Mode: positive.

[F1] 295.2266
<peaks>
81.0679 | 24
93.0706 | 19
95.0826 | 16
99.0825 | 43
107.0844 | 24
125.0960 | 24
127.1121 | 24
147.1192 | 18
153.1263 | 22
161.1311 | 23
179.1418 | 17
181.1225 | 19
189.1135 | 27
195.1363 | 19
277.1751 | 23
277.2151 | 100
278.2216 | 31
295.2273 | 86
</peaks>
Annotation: Ion formula C18H31O3+; adduct and structure open. RT = 5.2 min

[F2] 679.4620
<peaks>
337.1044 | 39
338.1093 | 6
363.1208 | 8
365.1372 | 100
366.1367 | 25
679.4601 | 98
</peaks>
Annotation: Tentative composition C33H68NaO12+. This ion alone may not settle the call. RT = 5.2 min

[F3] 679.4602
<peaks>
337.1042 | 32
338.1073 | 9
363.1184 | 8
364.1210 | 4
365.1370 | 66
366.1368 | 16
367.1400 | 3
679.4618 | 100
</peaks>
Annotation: Tentative composition C33H68NaO12+. This ion alone may not settle the call. RT = 5.2 min

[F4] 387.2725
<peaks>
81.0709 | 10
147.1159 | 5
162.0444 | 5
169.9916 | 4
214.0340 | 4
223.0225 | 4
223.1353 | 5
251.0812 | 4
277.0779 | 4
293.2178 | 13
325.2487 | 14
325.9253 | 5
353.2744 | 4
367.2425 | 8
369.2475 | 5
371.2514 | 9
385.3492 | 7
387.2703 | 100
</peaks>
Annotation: Fragments with one fitting formula: 147.1159 C11H15+. RT = 5.2 min

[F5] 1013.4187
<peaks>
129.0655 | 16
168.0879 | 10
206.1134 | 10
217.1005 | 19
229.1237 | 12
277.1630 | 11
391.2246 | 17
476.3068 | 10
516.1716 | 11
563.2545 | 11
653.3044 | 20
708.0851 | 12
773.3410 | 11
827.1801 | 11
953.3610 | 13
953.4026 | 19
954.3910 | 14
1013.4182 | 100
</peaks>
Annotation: Tentative composition C46H70NaO23+. A better scan would help confirm this. Estimated probability 0.78. RT = 5.2 min.
Assigned peaks: m/z 217.1005 C17H13+; m/z 277.1630 C13H25O6+; m/z 563.2545 C22H43O16+; m/z 653.3044 C29H49O16+; m/z 953.3610 C43H62NaO22+; m/z 1013.4182 precursor

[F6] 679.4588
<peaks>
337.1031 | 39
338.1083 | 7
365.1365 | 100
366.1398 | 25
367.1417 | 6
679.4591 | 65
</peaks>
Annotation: Tentative composition C33H68NaO12+. This ion alone may not settle the call. RT = 5.2 min

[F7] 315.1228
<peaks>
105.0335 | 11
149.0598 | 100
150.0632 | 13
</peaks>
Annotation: [M+H]+ of C18H18O5; best candidate, uncertain: Diethylene glycol dibenzoate, O=C(OCCOCCOC(=O)c1ccccc1)c1ccccc1. Estimated probability 0.62. RT = 5.3 min.
Assigned peaks: m/z 105.0335 C7H5O+; m/z 149.0598 C9H9O2+
Possible structures for C18H18O5 [M+H]+ (probability): Diethylene glycol dibenzoate, O=C(OCCOCCOC(=O)c1ccccc1)c1ccccc1, p=62%; not listed, p=38%

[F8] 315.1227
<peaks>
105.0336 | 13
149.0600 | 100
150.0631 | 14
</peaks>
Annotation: [M+H]+ of C18H18O5; best candidate, uncertain: Diethylene glycol dibenzoate, O=C(OCCOCCOC(=O)c1ccccc1)c1ccccc1. Estimated probability 0.62. RT = 5.3 min.
Assigned peaks: m/z 105.0336 C7H5O+; m/z 149.0600 C9H9O2+
Possible structures for C18H18O5 [M+H]+ (probability): Diethylene glycol dibenzoate, O=C(OCCOCCOC(=O)c1ccccc1)c1ccccc1, p=62%; not listed, p=38%

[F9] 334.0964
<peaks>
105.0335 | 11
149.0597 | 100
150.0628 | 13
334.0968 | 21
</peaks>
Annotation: Unassigned. RT = 5.3 min

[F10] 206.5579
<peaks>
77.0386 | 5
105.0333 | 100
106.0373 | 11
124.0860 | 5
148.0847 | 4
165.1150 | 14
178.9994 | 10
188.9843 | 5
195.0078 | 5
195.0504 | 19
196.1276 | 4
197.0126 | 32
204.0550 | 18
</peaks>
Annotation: Unassigned. RT = 5.3 min

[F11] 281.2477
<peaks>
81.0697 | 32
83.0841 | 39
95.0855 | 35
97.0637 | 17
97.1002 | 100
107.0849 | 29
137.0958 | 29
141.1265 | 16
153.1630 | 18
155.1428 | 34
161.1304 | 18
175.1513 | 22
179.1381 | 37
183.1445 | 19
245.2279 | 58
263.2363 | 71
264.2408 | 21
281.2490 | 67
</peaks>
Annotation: Ion formula C18H33O2+; adduct and structure open. RT = 5.3 min

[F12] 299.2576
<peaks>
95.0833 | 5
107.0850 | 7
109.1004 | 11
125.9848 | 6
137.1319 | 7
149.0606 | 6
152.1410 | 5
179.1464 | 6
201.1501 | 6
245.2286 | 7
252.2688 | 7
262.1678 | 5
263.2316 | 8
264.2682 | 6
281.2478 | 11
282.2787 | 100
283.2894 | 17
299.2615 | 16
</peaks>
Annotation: Ion formula C18H35O3+; adduct and structure open. A better scan would help confirm this. Some main peaks are unassigned, so the spectrum may be mixed. RT = 5.4 min

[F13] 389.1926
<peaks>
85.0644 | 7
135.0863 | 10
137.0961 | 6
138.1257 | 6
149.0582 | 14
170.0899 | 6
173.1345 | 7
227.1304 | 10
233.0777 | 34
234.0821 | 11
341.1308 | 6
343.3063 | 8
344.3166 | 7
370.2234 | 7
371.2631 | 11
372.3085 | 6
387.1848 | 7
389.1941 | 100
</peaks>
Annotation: Tentative composition C20H30NaO6+. RT = 5.4 min

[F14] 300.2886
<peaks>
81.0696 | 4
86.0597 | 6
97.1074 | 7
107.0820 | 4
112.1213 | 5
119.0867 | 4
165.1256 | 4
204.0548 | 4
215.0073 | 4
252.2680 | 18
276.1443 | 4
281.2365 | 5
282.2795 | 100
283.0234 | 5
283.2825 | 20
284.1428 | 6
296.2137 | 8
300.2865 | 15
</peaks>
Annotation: C18H38NO2+; most likely C18H37NO2 as [M+H]+. No structure assigned. Estimated probability 0.90. RT = 5.4 min.
Assigned peaks: m/z 81.0696 C6H9+; m/z 86.0597 C4H8NO+; m/z 252.2680 C17H34N+; m/z 282.2795 C18H36NO+; m/z 300.2865 precursor

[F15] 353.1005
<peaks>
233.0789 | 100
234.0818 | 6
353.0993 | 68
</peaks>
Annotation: C18H18NaO6+; most likely C18H18O6 as [M+Na]+. No structure assigned. Estimated probability 0.75. RT = 5.4 min.
Assigned peaks: m/z 233.0789 C11H14NaO4+; m/z 353.0993 precursor
Possible structures for C18H18O6 [M+Na]+ (probability): O=C(OCCOCCOC(=O)c1ccccc1O)c1ccccc1 (in silico), p=19%; not listed, p=81%

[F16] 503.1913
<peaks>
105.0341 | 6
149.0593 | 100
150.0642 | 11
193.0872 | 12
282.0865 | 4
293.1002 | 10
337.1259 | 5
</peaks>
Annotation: Tentative composition C26H31O10+. A better scan would help confirm this. Estimated probability 0.76. RT = 5.4 min.
Assigned peaks: m/z 105.0341 C7H5O+; m/z 149.0593 C9H9O2+; m/z 293.1002 C15H17O6+

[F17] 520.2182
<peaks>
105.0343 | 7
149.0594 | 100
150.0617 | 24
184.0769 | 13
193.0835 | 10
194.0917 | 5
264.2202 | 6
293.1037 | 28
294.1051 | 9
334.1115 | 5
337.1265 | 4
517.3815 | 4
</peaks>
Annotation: Tentative composition C26H34NO10+. A better scan would help confirm this. Estimated probability 0.79. RT = 5.4 min.
Assigned peaks: m/z 105.0343 C7H5O+; m/z 149.0594 C9H9O2+; m/z 293.1037 C18H15NO3+•; m/z 334.1115 C13H20NO9+; m/z 337.1265 C17H21O7+

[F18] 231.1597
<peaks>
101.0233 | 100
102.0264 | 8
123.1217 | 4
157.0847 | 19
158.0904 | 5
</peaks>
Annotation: [M+H]+ of C12H22O4; best candidate, uncertain: Dibutyl succinate, CCCCOC(=O)CCC(=O)OCCCC. A better scan would help confirm this. Estimated probability 0.69. RT = 5.6 min.
Assigned peaks: m/z 101.0233 C4H5O3+
Possible structures for C12H22O4 [M+H]+ (probability): Dibutyl succinate, CCCCOC(=O)CCC(=O)OCCCC, p=69%; Diisobutyl succinate, CC(C)COC(=O)CCC(=O)OCC(C)C, p=4%; not listed, p=27%

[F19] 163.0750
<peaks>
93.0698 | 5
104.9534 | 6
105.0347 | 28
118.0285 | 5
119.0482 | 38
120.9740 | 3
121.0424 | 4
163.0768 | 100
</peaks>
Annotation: Ion formula C10H11O2+; adduct and structure open. A better scan would help confirm this. Estimated probability 0.91. RT = 5.6 min.
Assigned peaks: m/z 93.0698 C7H9+; m/z 119.0482 C8H7O+; m/z 163.0768 precursor
Possible structures for C10H10O2 [M+H]+ (probability): Benzoylacetone, CC(=O)CC(=O)c1ccccc1, p=7%; Spiro[bicyclo[4.2.0]octa-1,3,5-triene-7,2'-[1,3]dioxolane], c1ccc2c(c1)CC21OCCO1, p=5%; Allyl benzoate, C=CCOC(=O)c1ccccc1, p=4%; not listed, p=84%

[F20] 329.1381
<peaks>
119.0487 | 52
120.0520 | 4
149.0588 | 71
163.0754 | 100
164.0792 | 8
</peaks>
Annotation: [M+H]+ of C19H20O5; best candidate, uncertain: 2-(2-benzoyloxyethoxy)ethyl 4-methylbenzoate, Cc1ccc(C(=O)OCCOCCOC(=O)c2ccccc2)cc1. Estimated probability 0.60. RT = 5.6 min.
Assigned peaks: m/z 119.0487 C8H7O+; m/z 149.0588 C9H9O2+; m/z 163.0754 C10H11O2+
Possible structures for C19H20O5 [M+H]+ (probability): 2-(2-benzoyloxyethoxy)ethyl 4-methylbenzoate, Cc1ccc(C(=O)OCCOCCOC(=O)c2ccccc2)cc1, p=60%; not listed, p=40%

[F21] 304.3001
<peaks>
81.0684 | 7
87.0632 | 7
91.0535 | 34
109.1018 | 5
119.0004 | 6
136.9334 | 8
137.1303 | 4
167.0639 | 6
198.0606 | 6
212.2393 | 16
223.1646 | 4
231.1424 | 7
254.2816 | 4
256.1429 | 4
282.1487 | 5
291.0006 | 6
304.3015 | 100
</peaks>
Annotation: [M]+ of C21H38N; probably Benzododecinium, CCCCCCCCCCCC[N+](C)(C)Cc1ccccc1 or a near isomer. RT = 5.6 min

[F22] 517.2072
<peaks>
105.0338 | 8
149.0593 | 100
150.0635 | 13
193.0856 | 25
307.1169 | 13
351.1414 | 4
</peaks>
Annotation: Tentative composition C27H33O10+. Likely class: Benzene and substituted derivatives. Estimated probability 0.90. RT = 5.7 min.
Assigned peaks: m/z 105.0338 C7H5O+; m/z 149.0593 C9H9O2+; m/z 193.0856 C11H13O3+; m/z 307.1169 C16H19O6+
Possible structures for C27H32O10 [M+H]+ (probability): O=C(CCCC(=O)OCCOCCOC(=O)c1ccccc1)OCCOCCOC(=O)c1ccccc1 (in silico), p=15%; CC(C)(C(=O)OCCOCCOC(=O)c1ccccc1)C(=O)OCCOCCOC(=O)c1ccccc1 (in silico), p=3%; not listed, p=82%

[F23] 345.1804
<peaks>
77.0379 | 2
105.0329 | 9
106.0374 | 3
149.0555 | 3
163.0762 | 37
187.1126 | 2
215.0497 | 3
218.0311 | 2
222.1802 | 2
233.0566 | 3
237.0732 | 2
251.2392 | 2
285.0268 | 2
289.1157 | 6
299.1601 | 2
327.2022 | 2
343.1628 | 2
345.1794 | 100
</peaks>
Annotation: [M+Na]+ of C15H31O5P; best candidate, uncertain: butyl 3-dibutoxyphosphorylpropanoate, CCCCOC(=O)CCP(=O)(OCCCC)OCCCC. This ion alone may not settle the call. Estimated probability 0.68. RT = 5.7 min.
Assigned peaks: m/z 77.0379 C6H5+; m/z 105.0329 C7H5O+; m/z 163.0762 C10H11O2+; m/z 187.1126 C13H15O+; m/z 345.1794 precursor

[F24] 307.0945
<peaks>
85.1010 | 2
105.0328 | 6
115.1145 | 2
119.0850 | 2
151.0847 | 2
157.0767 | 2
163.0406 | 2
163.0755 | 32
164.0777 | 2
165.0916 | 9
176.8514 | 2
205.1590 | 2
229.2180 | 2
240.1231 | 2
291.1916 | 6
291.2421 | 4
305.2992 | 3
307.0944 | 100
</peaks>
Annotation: Tentative composition C17H16NaO4+. Estimated probability 0.68. RT = 5.7 min.
Assigned peaks: m/z 105.0328 C7H5O+; m/z 119.0850 C9H11+; m/z 163.0755 C10H11O2+; m/z 165.0916 C10H13O2+; m/z 307.0944 precursor
Possible structures for C17H16O4 [M+Na]+ (probability): CC(COC(=O)c1ccccc1)OC(=O)c1ccccc1, p=10%; 3-benzoyloxypropyl benzoate, O=C(OCCCOC(=O)c1ccccc1)c1ccccc1, p=4%; not listed, p=86%

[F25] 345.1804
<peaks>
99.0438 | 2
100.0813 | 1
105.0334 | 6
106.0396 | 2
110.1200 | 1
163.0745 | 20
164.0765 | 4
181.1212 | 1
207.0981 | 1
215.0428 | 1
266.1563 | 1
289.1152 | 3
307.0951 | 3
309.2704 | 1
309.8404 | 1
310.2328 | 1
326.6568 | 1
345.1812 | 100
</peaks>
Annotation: [M+Na]+ of C15H31O5P; best candidate, uncertain: butyl 3-dibutoxyphosphorylpropanoate, CCCCOC(=O)CCP(=O)(OCCCC)OCCCC. This ion alone may not settle the call. Estimated probability 0.68. RT = 5.7 min.
Assigned peaks: m/z 99.0438 C5H7O2+; m/z 105.0334 C7H5O+; m/z 163.0745 C10H11O2+; m/z 345.1812 precursor

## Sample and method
Organism: Homo sapiens
Instrument: maXis
Sample: material: feces
Data set: Danone fermentation study
